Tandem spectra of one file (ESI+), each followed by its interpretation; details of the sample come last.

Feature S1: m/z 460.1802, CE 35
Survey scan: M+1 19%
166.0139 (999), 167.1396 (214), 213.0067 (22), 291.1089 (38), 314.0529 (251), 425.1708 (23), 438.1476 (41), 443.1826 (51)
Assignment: No confident formula. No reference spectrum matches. Elutes at 1726 s.

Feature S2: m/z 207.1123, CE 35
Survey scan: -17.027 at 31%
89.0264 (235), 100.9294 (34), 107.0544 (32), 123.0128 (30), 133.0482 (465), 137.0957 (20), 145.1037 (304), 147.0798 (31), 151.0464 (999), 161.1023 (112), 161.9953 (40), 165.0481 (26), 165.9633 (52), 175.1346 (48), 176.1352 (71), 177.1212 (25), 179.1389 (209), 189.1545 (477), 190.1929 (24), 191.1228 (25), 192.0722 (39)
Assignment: Best ion formula, uncertain: C11H15N2O2+. Some main peaks are unassigned, so the spectrum may be mixed. Elutes at 1738 s.

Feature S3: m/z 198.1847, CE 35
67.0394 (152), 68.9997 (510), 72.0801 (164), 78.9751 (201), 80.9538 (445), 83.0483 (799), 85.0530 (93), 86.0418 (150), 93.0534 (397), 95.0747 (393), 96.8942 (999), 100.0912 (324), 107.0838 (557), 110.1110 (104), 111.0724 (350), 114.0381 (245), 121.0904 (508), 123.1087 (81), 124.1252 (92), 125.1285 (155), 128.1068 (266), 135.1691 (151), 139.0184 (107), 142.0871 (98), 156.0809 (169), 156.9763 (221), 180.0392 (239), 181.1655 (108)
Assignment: Fragments with one fitting formula: 72.0801 C4H10N+. No confident formula. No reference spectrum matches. Elutes at 1783 s.

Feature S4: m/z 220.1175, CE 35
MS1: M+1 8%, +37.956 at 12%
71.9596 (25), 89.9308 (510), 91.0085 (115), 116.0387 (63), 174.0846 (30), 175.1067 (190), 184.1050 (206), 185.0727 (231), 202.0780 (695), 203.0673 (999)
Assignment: Best ion formula, uncertain: C9H18NO5+. This scan alone may not settle the call. Some main peaks are unassigned, so the spectrum may be mixed. Elutes at 1783 s.

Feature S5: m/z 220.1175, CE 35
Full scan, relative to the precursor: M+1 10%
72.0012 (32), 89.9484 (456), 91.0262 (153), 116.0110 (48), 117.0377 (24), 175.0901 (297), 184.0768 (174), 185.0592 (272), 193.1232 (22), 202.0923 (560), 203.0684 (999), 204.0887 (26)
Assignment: Best ion formula, uncertain: C9H18NO5+. This scan alone may not settle the call. Some main peaks are unassigned, so the spectrum may be mixed. Elutes at 1787 s.

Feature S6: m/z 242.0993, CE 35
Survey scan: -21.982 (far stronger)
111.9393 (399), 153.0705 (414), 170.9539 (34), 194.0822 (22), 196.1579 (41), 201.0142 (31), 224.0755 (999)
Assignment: Best ion formula, uncertain: C9H17NNaO5+. This ion alone may not settle the call. Some main peaks are unassigned, so the spectrum may be mixed. Elutes at 1793 s.

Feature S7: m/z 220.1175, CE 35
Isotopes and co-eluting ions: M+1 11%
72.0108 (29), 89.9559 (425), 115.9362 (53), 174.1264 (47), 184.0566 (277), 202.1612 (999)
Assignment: Best ion formula, uncertain: C9H18NO5+. Some main peaks are unassigned, so the spectrum may be mixed. Elutes at 1806 s.

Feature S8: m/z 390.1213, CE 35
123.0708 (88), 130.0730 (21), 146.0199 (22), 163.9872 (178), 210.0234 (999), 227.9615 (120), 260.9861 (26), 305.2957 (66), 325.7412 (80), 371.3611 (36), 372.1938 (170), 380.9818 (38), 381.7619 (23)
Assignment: Ranked ion formulas (unconfirmed): C19H21ClN3O4+, score 0.28. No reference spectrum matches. Elutes at 1811 s.

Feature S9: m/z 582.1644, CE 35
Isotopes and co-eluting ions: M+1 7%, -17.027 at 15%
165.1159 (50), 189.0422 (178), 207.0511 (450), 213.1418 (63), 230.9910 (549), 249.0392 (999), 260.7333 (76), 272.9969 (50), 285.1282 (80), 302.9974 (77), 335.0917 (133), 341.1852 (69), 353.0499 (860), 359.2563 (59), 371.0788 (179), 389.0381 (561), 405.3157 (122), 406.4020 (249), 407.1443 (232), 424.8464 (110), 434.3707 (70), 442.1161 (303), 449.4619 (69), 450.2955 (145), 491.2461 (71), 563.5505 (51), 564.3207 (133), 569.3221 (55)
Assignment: No confident formula. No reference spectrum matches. Elutes at 1819 s.

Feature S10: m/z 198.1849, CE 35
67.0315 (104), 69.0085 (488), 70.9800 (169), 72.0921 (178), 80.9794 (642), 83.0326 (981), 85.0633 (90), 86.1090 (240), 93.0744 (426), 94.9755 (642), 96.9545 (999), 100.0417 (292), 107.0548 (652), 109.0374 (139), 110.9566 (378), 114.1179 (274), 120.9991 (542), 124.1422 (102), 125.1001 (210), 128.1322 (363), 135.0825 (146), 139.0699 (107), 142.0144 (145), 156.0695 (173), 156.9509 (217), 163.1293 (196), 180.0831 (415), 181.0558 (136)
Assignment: Best ion formula, uncertain: C12H24NO+. Some main peaks are unassigned, so the spectrum may be mixed. Elutes at 1824 s.

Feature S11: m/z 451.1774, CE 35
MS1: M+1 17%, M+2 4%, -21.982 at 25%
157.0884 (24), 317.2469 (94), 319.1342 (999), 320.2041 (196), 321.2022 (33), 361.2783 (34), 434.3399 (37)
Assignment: Losses from the precursor: C5H8O4 to 319.1342. Ranked ion formulas (unconfirmed): C22H28N4NaO3S+, score 0.10. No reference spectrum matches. Elutes at 1871 s.

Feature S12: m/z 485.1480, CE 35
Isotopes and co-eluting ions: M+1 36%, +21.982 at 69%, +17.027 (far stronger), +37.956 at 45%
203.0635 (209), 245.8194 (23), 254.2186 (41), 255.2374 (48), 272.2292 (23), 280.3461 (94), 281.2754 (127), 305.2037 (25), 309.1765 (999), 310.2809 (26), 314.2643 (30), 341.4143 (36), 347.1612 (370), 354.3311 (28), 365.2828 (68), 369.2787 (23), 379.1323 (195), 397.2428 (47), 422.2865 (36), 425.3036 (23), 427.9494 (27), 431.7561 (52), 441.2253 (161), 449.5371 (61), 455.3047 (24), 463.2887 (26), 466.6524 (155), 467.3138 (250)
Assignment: Ranked ion formulas (unconfirmed): C29H23F2N2OS+, score 0.11. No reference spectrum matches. Elutes at 1885 s.

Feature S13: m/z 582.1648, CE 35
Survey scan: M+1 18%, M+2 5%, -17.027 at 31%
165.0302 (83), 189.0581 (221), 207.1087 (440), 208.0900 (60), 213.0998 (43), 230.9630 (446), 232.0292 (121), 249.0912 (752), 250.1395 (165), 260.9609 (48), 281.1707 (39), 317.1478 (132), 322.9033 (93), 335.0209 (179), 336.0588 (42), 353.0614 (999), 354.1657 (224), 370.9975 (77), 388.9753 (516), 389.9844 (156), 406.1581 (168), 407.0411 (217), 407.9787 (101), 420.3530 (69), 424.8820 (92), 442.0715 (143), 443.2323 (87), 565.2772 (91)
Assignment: No confident formula. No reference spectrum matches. Elutes at 1895 s.

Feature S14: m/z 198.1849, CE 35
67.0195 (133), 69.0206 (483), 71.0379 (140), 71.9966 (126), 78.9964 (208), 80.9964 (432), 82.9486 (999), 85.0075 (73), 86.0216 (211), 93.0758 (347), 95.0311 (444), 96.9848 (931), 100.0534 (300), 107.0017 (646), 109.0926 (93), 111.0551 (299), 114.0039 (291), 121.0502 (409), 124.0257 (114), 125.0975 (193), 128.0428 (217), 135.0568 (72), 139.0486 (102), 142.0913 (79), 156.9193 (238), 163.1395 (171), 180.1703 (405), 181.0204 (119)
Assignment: Best ion formula, uncertain: C12H24NO+. Some main peaks are unassigned, so the spectrum may be mixed. Elutes at 1897 s.

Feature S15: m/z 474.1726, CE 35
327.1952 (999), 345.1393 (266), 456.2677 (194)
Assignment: Ranked ion formulas (unconfirmed): C22H29NNaO9+, score 0.15. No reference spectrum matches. Elutes at 1900 s.

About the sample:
Listed for the study as a whole: Petroselinum crispum, blank sample
Instrument: LTQ-FT (Thermo Fisher Scientific)
Sample: cultivar: Paramount; tissue: root; treatment: cultivation shelf grown; organism: Petroselinum crispum
Data set: LC-MS analysis of parsley
Repository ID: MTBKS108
